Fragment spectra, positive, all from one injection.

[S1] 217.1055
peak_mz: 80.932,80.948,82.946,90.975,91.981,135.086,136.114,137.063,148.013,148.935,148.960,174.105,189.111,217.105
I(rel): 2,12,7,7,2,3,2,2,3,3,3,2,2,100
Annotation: Reads as inorganic or metal-containing ion. It comes off at 9.2 min.

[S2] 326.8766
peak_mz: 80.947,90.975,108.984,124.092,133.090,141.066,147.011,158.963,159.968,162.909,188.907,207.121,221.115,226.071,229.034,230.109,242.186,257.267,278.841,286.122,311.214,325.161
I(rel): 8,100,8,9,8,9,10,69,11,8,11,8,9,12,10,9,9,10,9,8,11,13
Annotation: Likely salt cluster ion: C2H6O6Cl2Na4K+. This scan alone may not settle the call. It comes off at 9.2 min.

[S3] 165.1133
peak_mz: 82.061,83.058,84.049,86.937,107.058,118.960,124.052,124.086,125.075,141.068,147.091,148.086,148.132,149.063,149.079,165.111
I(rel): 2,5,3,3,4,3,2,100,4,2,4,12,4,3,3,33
assignment: -,-,-,-,-,-,-,C6H10N3+ loss of C2H3N,-,-,-,C8H10N3+ loss of NH3,-,-,-,-
Annotation: Tentative composition C8H13N4+. This scan alone may not settle the call. It comes off at 9.2 min.

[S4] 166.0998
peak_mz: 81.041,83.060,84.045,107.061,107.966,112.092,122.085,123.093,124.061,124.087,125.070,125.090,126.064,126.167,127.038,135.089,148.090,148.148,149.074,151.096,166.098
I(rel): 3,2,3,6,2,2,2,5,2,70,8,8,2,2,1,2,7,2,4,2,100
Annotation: Precursor loses H2O to 148.090. Fragments with one fitting formula: 123.093 C7H11N2+. Formula: undetermined. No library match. It comes off at 9.2 min.

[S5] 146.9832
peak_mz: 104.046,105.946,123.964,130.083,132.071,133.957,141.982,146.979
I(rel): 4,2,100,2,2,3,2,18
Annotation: Reads as inorganic or metal-containing ion. It comes off at 9.2 min.

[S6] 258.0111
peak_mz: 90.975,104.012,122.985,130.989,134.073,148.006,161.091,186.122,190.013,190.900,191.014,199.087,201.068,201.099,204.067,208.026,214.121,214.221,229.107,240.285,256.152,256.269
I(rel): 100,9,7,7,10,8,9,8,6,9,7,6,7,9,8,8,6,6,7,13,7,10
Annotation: Reads as inorganic or metal-containing ion. This scan alone may not settle the call. It comes off at 9.3 min.

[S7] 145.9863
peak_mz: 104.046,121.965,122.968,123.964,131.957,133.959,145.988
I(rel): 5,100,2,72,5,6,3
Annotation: Reads as inorganic or metal-containing ion. It comes off at 9.3 min.

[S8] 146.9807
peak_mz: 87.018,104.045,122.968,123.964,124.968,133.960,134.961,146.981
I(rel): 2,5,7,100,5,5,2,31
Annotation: Reads as inorganic or metal-containing ion. It comes off at 9.3 min.

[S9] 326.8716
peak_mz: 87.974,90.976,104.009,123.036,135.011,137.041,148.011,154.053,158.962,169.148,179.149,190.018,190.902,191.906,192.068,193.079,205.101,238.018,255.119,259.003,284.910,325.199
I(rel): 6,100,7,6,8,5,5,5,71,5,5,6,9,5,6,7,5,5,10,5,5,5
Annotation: Reads as inorganic or metal-containing ion. This scan alone may not settle the call. It comes off at 9.4 min.

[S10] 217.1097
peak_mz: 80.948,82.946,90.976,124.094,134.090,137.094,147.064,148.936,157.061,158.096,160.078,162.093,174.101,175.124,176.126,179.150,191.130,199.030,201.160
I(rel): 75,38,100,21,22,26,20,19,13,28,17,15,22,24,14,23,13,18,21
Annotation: Reads as inorganic or metal-containing ion. This scan alone may not settle the call. It comes off at 9.4 min.

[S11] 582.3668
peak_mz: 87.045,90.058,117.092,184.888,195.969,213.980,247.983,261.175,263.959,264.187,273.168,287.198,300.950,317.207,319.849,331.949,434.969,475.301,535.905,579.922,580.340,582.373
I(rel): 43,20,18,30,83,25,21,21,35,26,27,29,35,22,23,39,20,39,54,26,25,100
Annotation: Fragments with one fitting formula: 117.092 C6H13O2+, 87.045 C4H7O2+. Formula: undetermined. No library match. It comes off at 9.5 min.

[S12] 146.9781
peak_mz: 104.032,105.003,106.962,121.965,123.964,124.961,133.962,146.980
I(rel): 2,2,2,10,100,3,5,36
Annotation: Reads as inorganic or metal-containing ion. It comes off at 9.5 min.

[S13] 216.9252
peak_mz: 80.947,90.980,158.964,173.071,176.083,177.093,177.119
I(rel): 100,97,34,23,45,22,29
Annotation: Reads as inorganic or metal-containing ion. It comes off at 9.5 min.

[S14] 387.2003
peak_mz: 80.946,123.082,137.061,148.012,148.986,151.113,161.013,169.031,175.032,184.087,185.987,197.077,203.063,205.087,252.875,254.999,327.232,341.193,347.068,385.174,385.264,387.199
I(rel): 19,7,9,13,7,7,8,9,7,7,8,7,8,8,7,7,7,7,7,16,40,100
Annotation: Precursor loses CH2O2 to 341.193. Fragments with one fitting formula: 151.113 C10H15O+, 137.061 C8H9O2+. Formula: undetermined. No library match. It comes off at 9.6 min.

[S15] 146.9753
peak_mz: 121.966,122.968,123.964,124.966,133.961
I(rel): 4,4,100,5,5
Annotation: Reads as inorganic or metal-containing ion. It comes off at 9.7 min.

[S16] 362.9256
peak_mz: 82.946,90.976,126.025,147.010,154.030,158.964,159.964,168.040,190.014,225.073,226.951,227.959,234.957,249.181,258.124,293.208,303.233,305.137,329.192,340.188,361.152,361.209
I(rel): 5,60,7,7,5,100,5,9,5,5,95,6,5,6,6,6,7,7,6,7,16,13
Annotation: Reads as inorganic or metal-containing ion. It comes off at 9.7 min.

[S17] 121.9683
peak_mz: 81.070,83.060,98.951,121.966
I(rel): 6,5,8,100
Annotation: Reads as inorganic or metal-containing ion. This scan alone may not settle the call. It comes off at 9.7 min.

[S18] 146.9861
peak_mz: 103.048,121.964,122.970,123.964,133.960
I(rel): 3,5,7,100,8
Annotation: Reads as inorganic or metal-containing ion. It comes off at 9.8 min.

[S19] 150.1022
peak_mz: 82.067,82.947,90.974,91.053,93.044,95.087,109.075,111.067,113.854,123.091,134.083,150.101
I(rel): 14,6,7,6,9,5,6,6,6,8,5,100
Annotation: Tentative composition C8H12N3+. It comes off at 9.8 min.

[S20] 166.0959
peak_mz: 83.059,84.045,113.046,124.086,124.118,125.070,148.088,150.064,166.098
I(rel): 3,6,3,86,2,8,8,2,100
assignment: -,C4H6NO+ loss of C4H6N2,-,C6H10N3+ loss of C2H2O,-,C6H9N2O+ loss of C2H3N,-,-,C8H12N3O+ precursor
Annotation: C8H12N3O+; most likely C8H11N3O as [M+H]+. No structure assigned. It comes off at 9.8 min.
Ranked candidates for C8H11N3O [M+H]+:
- 8% CC(=O)Nc1ccc(C)c(N)n1 (in silico)
- 4% CC(=O)Nc1cc(C)cc(N)n1 (in silico)
- 3% CC(=O)Nc1nc(N)ccc1C (in silico)
- 85% none of these

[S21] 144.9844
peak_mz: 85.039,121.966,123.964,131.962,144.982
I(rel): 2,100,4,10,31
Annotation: Tentative composition C5H2N2NaS+. This scan alone may not settle the call. Some main peaks are unassigned, so the spectrum may be mixed. It comes off at 9.9 min.

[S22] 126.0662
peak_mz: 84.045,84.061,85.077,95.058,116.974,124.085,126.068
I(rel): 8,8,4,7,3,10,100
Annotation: Tentative composition C5H8N3O+. It comes off at 9.9 min.

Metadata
MS platform: impact
Method: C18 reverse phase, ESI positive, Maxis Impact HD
Run type: blank
Title: Malawi Legume Study
